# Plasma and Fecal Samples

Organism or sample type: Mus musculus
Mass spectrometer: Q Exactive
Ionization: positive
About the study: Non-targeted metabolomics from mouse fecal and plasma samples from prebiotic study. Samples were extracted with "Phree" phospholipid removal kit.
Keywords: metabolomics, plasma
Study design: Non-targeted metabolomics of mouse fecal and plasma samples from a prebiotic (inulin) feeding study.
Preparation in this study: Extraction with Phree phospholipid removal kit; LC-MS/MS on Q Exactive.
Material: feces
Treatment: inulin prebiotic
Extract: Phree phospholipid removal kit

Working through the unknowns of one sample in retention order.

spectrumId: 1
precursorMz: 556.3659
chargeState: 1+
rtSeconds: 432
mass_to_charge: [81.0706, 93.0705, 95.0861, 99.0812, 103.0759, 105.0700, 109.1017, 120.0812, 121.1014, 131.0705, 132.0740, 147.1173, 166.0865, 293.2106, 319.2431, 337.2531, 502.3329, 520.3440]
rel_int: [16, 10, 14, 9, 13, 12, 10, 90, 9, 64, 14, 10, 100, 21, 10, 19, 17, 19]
assignment: ["C6H9+", "C7H9+", "C7H11+", "C6H11O+", "C5H11O2+", "C8H9+", "C8H13+", "C8H10N+", "C9H13+", "C6H11O3+", null, "C11H15+", "C9H12NO2+", "C18H29O3+", "C24H31+", "C24H33O+", "C33H44NO3+", "C33H46NO4+"]
Result: Best ion formula, uncertain: C33H50NO6+. A better scan would help confirm this.

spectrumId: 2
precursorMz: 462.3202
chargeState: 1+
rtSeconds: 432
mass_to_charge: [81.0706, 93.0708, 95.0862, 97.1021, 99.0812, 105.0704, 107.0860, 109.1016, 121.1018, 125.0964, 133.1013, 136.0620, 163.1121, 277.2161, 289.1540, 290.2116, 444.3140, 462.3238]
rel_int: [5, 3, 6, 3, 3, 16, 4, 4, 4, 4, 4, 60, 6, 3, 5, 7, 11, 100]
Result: Best ion formula, uncertain: C27H44NO5+. A better scan would help confirm this.

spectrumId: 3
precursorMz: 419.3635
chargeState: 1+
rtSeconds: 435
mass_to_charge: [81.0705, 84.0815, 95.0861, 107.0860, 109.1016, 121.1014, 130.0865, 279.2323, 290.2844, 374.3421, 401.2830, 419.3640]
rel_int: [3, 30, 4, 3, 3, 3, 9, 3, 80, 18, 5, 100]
assignment: ["C6H9+", "C5H10N+", "C7H11+", null, null, null, "C6H12NO2+", null, "C20H36N+", "C25H44NO+", null, "precursor"]
Result: Ion C26H47N2O2+, likely [M+H]+ of C26H46N2O2; structure open. Likely class: Carboxylic acids and derivatives.
Chance of each structure for C26H46N2O2 [M+H]+: CCCCCC=CCC=CCC=CCC=CCCCCNC(CCCCN)C(=O)O (in silico) (10%) | CCCCCC=CCC=CCC=CCC=CCCCCNCCCCC(N)C(=O)O (in silico) (7%) | other (83%)

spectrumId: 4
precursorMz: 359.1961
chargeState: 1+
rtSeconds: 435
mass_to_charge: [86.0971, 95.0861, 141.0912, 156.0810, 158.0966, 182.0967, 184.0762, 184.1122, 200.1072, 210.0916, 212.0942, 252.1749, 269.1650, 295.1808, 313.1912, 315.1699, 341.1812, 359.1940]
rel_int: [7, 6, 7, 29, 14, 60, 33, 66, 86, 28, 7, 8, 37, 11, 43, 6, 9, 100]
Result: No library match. Candidate ion formulas, none certain: C20H27N2O4+ (97% of fragment height). If right, neutral C20H26N2O4, [M+H]+. Assuming C20H27N2O4+: main product ions: 315.1699 C18H23N2O3+, 313.1912 C19H25N2O2+, 295.1808 C19H23N2O+, 269.1650 C17H21N2O+, 252.1749 C18H22N+, 210.0916 C14H12NO+, 200.1072 C13H14NO+, 184.1122 C13H14N+, 184.0762 C12H10NO+, 182.0967 C13H12N+, 158.0966 C11H12N+, 156.0810 C11H10N+, 141.0912 C8H13O2+, 95.0861 C7H11+, 86.0971 C5H12N+. Mass differences fit CH2O2 to 313.1912, CH2O2 + H2O to 295.1808.

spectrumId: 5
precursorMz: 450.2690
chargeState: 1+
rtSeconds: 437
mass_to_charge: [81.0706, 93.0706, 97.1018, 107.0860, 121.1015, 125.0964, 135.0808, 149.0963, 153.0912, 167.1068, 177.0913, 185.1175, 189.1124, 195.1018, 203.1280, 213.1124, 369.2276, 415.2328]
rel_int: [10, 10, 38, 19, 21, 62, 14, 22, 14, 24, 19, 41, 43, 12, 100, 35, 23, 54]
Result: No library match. Candidate ion formulas, none certain: C21H40NO9+ (100% of fragment height). Mass differences fit H2O + NH3 to 415.2328. Fragments with one fitting formula: 149.0963 C10H13O+, 135.0808 C9H11O+, 125.0964 C8H13O+, 121.1015 C9H13+, 107.0860 C8H11+, 97.1018 C7H13+, 93.0706 C7H9+, 81.0706 C6H9+.

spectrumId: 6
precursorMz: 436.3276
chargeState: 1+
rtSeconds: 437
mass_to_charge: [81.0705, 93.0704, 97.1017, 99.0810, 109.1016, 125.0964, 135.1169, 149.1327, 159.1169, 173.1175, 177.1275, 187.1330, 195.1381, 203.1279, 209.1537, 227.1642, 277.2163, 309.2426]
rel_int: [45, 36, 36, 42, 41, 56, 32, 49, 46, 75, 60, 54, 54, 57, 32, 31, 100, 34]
assignment: ["C6H9+", "C7H9+", "C7H13+", "C6H11O+", "C8H13+", "C8H13O+", "C10H15+", "C11H17+", "C12H15+", "C9H17O3+", "C12H17O+", "C10H19O3+", "C12H19O2+", "C10H19O4+", "C13H21O2+", "C13H23O3+", null, "C19H33O3+"]
Result: Ion C22H46NO7+, likely [M+NH4]+ of C22H42O7; structure open.

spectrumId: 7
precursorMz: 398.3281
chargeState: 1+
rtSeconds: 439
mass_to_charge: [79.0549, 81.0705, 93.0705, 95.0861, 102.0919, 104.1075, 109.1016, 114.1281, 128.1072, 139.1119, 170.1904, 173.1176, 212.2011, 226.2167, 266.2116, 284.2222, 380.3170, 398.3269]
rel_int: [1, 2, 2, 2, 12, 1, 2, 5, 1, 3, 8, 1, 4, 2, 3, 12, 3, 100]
assignment: ["C6H7+", "C6H9+", "C7H9+", "C7H11+", "C5H12NO+", "C5H14NO+", "C8H13+", "C7H16N+", "C7H14NO+", "C9H15O+", "C11H24N+", "C9H17O3+", "C13H26NO+", "C14H28NO+", "C16H28NO2+", "C16H30NO3+", "C23H42NO3+", "precursor"]
Result: Best ion formula, uncertain: C23H44NO4+. A better scan would help confirm this.

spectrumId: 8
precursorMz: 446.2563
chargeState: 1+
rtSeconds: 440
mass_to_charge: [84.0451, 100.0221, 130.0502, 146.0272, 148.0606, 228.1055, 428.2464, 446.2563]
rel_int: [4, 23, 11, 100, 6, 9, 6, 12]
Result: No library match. Candidate ion formulas, none certain: C22H40NO6S+ (100% of fragment height). If right, neutral C22H39NO6S, [M+H]+. Assuming C22H40NO6S+: peaks explained: 428.2464 C22H38NO5S+, 228.1055 C11H18NO2S+, 148.0606 C5H10NO4+, 146.0272 C5H8NO2S+, 130.0502 C5H8NO3+, 100.0221 C4H6NS+, 84.0451 C4H6NO+.

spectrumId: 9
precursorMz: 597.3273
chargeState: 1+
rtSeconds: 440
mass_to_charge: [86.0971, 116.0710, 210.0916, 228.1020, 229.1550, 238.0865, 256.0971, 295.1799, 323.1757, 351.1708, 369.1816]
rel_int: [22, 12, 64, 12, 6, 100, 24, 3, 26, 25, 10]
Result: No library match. No formula scored well. Fragments with one fitting formula: 116.0710 C5H10NO2+, 86.0971 C5H12N+.

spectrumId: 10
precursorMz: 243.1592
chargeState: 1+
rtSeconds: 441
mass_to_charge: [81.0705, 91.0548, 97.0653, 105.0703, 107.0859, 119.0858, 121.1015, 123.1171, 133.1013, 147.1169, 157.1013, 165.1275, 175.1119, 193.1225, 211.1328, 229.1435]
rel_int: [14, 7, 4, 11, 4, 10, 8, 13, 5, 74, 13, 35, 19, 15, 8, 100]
assignment: ["C6H9+", "C7H7+", null, "C8H9+", "C8H11+", "C9H11+", "C9H13+", "C9H15+", "C10H13+", "C11H15+", "C12H13+", "C11H17O+", "C12H15O+", "C12H17O2+", "C12H19O3+", "C12H21O4+"]
Result: A weak lead: FA 12:2;O2 methyl ester, C13H22O4, [M+H]+.

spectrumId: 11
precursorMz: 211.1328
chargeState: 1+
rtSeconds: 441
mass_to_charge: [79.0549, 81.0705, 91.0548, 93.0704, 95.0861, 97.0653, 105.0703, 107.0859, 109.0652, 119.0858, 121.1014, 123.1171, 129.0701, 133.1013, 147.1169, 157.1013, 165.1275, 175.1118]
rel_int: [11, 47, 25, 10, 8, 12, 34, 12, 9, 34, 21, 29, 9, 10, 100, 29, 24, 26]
assignment: ["C6H7+", "C6H9+", "C7H7+", "C7H9+", "C7H11+", "C6H9O+", "C8H9+", "C8H11+", "C7H9O+", "C9H11+", "C9H13+", "C9H15+", "C10H9+", "C10H13+", "C11H15+", "C12H13+", "C11H17O+", "C12H15O+"]
Result: A weak lead: FA 12:2;O2, C12H20O4, [M+H-H2O]+.

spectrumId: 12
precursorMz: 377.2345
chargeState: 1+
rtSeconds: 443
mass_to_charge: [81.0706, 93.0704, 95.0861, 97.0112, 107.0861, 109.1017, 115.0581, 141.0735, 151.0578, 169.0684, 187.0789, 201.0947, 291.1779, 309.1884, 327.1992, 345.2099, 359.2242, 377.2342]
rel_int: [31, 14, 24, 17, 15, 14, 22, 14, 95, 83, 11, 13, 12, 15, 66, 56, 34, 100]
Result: Best ion formula, uncertain: C22H33O5+. Much of the strong signal is not assigned to this ion.

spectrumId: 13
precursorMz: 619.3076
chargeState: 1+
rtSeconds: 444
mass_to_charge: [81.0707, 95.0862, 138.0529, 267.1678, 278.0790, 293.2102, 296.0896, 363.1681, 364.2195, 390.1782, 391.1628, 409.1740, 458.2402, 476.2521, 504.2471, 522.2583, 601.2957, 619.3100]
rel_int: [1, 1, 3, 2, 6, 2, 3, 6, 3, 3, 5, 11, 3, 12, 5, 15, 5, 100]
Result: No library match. No formula scored well. Fragments with one fitting formula: 95.0862 C7H11+, 81.0707 C6H9+.

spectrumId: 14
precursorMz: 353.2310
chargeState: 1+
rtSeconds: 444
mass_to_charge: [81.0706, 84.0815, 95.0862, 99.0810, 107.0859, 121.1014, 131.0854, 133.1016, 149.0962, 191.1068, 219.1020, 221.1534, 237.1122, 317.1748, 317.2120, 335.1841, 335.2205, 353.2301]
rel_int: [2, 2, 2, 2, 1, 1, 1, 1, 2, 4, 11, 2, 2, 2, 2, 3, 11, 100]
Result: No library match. No formula scored well. Mass differences fit H2O to 335.2205. Fragments with one fitting formula: 149.0962 C10H13O+, 133.1016 C10H13+, 131.0854 C10H11+, 121.1014 C9H13+, 107.0859 C8H11+, 99.0810 C6H11O+, 95.0862 C7H11+, 84.0815 C5H10N+, 81.0706 C6H9+.

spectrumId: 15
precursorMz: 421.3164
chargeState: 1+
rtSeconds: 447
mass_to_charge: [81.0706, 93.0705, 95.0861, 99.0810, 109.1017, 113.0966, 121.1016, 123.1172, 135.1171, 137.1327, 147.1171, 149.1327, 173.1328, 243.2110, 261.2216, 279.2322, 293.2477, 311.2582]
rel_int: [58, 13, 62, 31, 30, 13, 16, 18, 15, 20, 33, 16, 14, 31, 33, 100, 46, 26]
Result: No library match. Candidate ion formulas, none certain: C22H45O7+ (80% of fragment height); C23H41N4O3+ (100% of fragment height). Fragments with one fitting formula: 173.1328 C13H17+, 149.1327 C11H17+, 147.1171 C11H15+, 137.1327 C10H17+, 135.1171 C10H15+, 123.1172 C9H15+, 121.1016 C9H13+, 113.0966 C7H13O+, 109.1017 C8H13+, 99.0810 C6H11O+, 95.0861 C7H11+, 93.0705 C7H9+, 81.0706 C6H9+.

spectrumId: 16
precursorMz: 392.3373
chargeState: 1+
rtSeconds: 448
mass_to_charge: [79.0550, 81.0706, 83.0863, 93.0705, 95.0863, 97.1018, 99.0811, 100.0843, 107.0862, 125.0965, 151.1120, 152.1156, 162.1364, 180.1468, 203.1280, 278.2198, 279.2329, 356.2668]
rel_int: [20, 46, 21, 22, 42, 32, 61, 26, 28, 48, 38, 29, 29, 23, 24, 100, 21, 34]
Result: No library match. No formula scored well. Fragments with one fitting formula: 151.1120 C10H15O+, 125.0965 C8H13O+, 107.0862 C8H11+, 99.0811 C6H11O+, 97.1018 C7H13+, 95.0863 C7H11+, 93.0705 C7H9+, 83.0863 C6H11+, 81.0706 C6H9+, 79.0550 C6H7+.

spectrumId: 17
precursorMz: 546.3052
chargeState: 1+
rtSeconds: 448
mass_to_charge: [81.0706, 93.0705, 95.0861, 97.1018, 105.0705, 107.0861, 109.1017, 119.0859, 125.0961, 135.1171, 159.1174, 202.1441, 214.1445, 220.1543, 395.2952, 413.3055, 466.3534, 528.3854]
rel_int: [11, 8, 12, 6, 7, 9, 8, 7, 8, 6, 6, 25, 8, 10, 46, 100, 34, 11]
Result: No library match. Candidate ion formulas, none certain: C25H49NNaO8S+ (95% of fragment height). Fragments with one fitting formula: 159.1174 C12H15+, 135.1171 C10H15+, 119.0859 C9H11+, 109.1017 C8H13+, 107.0861 C8H11+, 105.0705 C8H9+, 97.1018 C7H13+, 95.0861 C7H11+, 93.0705 C7H9+, 81.0706 C6H9+.

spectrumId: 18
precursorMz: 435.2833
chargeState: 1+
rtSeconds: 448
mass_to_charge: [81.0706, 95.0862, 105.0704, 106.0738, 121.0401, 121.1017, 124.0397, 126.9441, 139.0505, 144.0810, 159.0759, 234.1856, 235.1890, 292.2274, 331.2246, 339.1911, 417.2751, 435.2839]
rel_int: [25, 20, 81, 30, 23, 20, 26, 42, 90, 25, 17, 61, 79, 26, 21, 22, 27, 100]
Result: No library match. No formula scored well. Fragments with one fitting formula: 144.0810 C10H10N+, 139.0505 C6H7N2O2+, 124.0397 C6H6NO2+, 121.1017 C9H13+, 105.0704 C8H9+, 95.0862 C7H11+, 81.0706 C6H9+.

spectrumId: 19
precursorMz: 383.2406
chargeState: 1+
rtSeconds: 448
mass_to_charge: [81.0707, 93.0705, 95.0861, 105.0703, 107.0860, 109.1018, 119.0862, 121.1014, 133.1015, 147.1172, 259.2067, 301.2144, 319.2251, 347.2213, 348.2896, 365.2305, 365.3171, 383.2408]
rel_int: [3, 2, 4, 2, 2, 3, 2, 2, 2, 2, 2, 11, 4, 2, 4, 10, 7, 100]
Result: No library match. No formula scored well. Mass differences fit H2O to 365.2305, CH2O2 + H2O to 319.2251. Fragments with one fitting formula: 147.1172 C11H15+, 133.1015 C10H13+, 121.1014 C9H13+, 119.0862 C9H11+, 109.1018 C8H13+, 107.0860 C8H11+, 105.0703 C8H9+, 95.0861 C7H11+, 93.0705 C7H9+, 81.0707 C6H9+.

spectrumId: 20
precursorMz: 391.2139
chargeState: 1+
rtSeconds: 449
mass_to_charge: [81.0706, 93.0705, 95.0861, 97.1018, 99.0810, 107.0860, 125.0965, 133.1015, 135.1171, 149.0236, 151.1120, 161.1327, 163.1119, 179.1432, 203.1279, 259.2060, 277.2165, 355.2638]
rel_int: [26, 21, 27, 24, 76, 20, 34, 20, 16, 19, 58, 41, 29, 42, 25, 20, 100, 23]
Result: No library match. No formula scored well. Fragments with one fitting formula: 161.1327 C12H17+, 151.1120 C10H15O+, 135.1171 C10H15+, 133.1015 C10H13+, 125.0965 C8H13O+, 107.0860 C8H11+, 99.0810 C6H11O+, 97.1018 C7H13+, 95.0861 C7H11+, 93.0705 C7H9+, 81.0706 C6H9+.

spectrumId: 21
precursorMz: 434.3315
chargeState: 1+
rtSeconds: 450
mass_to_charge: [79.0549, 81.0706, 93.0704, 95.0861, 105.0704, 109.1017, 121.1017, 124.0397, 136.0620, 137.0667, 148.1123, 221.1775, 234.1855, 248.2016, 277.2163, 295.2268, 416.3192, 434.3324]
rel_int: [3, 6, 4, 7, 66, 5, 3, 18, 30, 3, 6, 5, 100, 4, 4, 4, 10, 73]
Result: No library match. No formula scored well. Fragments with one fitting formula: 148.1123 C10H14N+, 136.0620 C5H6N5+, 124.0397 C6H6NO2+, 105.0704 C8H9+, 95.0861 C7H11+, 81.0706 C6H9+.

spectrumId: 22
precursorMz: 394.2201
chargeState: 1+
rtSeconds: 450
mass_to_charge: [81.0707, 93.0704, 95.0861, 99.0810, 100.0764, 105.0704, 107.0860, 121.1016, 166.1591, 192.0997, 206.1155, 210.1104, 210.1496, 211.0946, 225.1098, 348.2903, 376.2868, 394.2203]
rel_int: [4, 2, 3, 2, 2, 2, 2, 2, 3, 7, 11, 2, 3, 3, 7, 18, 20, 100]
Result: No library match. No formula scored well. Fragments with one fitting formula: 166.1591 C11H20N+, 121.1016 C9H13+, 107.0860 C8H11+, 105.0704 C8H9+, 100.0764 C5H10NO+, 99.0810 C6H11O+, 95.0861 C7H11+, 93.0704 C7H9+, 81.0707 C6H9+.

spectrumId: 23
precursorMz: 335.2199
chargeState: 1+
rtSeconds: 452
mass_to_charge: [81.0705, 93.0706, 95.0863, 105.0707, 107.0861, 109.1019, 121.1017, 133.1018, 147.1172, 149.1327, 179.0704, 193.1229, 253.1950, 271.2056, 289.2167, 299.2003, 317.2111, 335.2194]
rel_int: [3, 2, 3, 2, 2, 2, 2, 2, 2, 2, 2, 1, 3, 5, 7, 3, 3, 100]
assignment: ["C6H9+", "C7H9+", "C7H11+", "C8H9+", "C8H11+", "C8H13+", "C9H13+", "C10H13+", "C11H15+", "C11H17+", null, "C12H17O2+", null, null, null, null, null, "precursor"]
Result: Ion formula C18H32NaO4+; adduct and structure open. Another ion of the same compound would help confirm this.

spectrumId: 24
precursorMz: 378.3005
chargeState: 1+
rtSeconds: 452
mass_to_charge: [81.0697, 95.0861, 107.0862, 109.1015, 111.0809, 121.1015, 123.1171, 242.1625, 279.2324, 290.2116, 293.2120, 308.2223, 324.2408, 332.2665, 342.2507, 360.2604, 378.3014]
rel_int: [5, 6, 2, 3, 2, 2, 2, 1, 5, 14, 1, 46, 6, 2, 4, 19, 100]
assignment: ["C6H9+", "C7H11+", null, "C8H13+", "C7H11O+", null, null, null, "C18H31O2+", "C18H28NO2+", null, "C18H30NO3+", null, null, null, null, "precursor"]
Result: Best ion formula, uncertain: C23H40NO3+.

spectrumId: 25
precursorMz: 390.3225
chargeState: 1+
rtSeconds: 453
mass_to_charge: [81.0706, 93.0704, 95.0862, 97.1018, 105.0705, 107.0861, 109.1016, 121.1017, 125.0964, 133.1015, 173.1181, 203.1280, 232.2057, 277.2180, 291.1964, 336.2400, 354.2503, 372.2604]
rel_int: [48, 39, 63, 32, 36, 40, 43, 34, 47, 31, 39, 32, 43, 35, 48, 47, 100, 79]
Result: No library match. No formula scored well. Fragments with one fitting formula: 173.1181 C9H17O3+, 133.1015 C10H13+, 125.0964 C8H13O+, 121.1017 C9H13+, 109.1016 C8H13+, 107.0861 C8H11+, 105.0705 C8H9+, 97.1018 C7H13+, 95.0862 C7H11+, 93.0704 C7H9+, 81.0706 C6H9+.
